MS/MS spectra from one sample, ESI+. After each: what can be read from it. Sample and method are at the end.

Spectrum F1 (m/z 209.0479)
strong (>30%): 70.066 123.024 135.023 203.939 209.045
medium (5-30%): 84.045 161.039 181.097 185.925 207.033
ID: Likely calcium adduct ion: CaC9H13O3+. A better scan would help confirm this. RT 88 s.

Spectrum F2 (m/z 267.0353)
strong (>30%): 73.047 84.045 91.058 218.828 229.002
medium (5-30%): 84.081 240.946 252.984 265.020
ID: Likely siloxane background ion. A better scan would help confirm this. RT 88 s.

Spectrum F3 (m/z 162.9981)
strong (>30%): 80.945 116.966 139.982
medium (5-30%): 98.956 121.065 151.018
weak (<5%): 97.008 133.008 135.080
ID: Likely inorganic or metal-containing ion. RT 87 s.

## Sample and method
Organism: Escherichia coli
Acquired on: Q Exactive HF
Preparation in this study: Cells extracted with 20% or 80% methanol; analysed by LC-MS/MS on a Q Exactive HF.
Extract: 20% methanol
Genotype: wild type
Strain: BW25113
Study: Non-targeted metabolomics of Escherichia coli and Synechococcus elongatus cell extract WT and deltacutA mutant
Tags: CutA, PII-like
